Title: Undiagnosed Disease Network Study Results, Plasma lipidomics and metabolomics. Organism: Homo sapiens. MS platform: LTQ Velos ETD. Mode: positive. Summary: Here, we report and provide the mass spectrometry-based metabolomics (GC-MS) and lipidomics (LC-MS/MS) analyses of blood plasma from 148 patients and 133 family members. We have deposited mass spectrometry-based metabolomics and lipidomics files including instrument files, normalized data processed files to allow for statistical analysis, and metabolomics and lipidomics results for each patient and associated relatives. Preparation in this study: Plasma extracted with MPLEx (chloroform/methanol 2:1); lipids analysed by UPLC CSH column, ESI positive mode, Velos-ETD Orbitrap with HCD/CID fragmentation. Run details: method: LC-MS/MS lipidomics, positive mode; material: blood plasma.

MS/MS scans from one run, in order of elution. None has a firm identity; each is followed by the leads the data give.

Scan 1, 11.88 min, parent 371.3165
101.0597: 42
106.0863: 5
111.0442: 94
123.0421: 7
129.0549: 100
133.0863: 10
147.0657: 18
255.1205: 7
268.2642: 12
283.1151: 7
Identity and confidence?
Fragment formulas: 147.0657 C6H11O4+, 129.0549 C6H9O3+, 111.0442 C6H7O2+, 101.0597 C5H9O2+. [M+H]+ of C22H42O4; best candidate, uncertain: Di(2-ethylhexyl) adipate, CCCCC(CC)COC(=O)CCCCC(=O)OCC(CC)CCCC. Likely class: Fatty Acyls. Confidence 0.67.
Possible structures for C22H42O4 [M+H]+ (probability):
- 0.67 Di(2-ethylhexyl) adipate, CCCCC(CC)COC(=O)CCCCC(=O)OCC(CC)CCCC
- 0.11 Dioctyl adipate, CCCCCCCCOC(=O)CCCCC(=O)OCCCCCCCC
- 0.22 not listed

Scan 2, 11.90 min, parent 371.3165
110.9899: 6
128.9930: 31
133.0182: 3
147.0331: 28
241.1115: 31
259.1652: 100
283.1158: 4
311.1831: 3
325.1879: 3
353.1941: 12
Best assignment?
Ion formula C22H43O4+; adduct and structure open. This scan alone may not settle the call. Some main peaks are unassigned, so the spectrum may be mixed.

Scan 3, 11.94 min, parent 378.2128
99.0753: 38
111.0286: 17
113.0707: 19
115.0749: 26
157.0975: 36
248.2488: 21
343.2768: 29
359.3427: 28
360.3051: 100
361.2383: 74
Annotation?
Small ions: 157.0975 C7H13N2O2+, 113.0707 C5H9N2O+. Formula: undetermined. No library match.

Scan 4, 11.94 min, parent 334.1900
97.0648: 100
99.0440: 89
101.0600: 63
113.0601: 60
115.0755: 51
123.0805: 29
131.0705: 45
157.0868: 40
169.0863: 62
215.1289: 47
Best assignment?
Small ions: 131.0705 C6H11O3+, 115.0755 C6H11O2+, 113.0601 C6H9O2+, 101.0600 C5H9O2+, 97.0648 C6H9O+. Formula: undetermined. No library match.

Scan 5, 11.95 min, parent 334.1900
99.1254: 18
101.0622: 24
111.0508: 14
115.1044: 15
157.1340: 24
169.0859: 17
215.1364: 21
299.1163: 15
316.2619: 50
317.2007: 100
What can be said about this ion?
Small ions: 157.1340 C8H17N2O+. Formula: undetermined. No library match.

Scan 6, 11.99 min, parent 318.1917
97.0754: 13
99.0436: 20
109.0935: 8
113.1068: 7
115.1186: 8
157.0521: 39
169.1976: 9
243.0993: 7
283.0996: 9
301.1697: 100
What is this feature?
Tentative composition C15H28NO6+. This scan alone may not settle the call.

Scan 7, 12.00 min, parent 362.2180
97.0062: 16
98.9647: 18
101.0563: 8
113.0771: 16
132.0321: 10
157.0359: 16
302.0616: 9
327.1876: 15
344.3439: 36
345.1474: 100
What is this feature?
Ion formula C17H32NO7+; adduct and structure open. This scan alone may not settle the call.

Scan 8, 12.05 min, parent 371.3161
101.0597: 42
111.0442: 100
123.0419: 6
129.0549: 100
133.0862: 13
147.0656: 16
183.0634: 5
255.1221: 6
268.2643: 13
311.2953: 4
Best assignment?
Fragment formulas: 311.2953 C20H39O2+, 147.0656 C6H11O4+, 129.0549 C6H9O3+, 111.0442 C6H7O2+, 101.0597 C5H9O2+. [M+H]+ of C22H42O4; best candidate, uncertain: Di(2-ethylhexyl) adipate, CCCCC(CC)COC(=O)CCCCC(=O)OCC(CC)CCCC. Likely class: Fatty Acyls. Confidence 0.67.
Possible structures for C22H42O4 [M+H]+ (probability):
- 0.67 Di(2-ethylhexyl) adipate, CCCCC(CC)COC(=O)CCCCC(=O)OCC(CC)CCCC
- 0.11 Dioctyl adipate, CCCCCCCCOC(=O)CCCCC(=O)OCCCCCCCC
- 0.22 not listed

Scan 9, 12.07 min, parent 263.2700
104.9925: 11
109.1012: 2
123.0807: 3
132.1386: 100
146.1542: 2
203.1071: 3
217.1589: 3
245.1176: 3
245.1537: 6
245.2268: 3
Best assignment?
Tentative composition C14H35N2O2+. Confidence 0.74.

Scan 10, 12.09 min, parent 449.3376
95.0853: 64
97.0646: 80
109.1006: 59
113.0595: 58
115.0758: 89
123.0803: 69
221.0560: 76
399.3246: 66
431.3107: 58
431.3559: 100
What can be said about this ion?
Tentative composition C26H45N2O4+. This scan alone may not settle the call.

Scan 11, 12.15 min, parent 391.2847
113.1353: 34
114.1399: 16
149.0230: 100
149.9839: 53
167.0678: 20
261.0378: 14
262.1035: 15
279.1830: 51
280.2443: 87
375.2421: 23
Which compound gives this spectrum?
Tentative composition C24H39O4+. Some main peaks are unassigned, so the spectrum may be mixed.

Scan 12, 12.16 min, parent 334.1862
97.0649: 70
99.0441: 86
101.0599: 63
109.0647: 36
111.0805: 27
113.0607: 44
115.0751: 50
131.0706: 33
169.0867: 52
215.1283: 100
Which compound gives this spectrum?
Tentative composition C15H28NO7+. The call may need more than this one scan. Confidence 0.82.

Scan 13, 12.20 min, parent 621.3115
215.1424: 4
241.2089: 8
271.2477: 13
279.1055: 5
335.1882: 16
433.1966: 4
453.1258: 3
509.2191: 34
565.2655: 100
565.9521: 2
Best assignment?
Ion formula C33H51O7P2+; adduct and structure open. This scan alone may not settle the call.

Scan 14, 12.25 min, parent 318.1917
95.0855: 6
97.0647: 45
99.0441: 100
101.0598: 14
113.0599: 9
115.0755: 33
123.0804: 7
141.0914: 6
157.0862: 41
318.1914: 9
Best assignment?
Fragment formulas: 157.0862 C8H13O3+, 99.0441 C5H7O2+, 97.0647 C6H9O+. Ion C15H28NO6+, likely [M+NH4]+ of C15H24O6; structure open. Confidence 0.88.
Possible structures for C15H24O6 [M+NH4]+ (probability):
- 0.11 CC=COC1C(C2COC(C)(C)O2)OC2OC(C)(C)OC21
- 0.89 not listed

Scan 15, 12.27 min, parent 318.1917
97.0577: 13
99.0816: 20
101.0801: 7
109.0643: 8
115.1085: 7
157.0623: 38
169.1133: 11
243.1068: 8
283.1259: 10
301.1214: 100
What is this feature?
Ion formula C15H28NO6+; adduct and structure open. This scan alone may not settle the call. Some main peaks are unassigned, so the spectrum may be mixed.
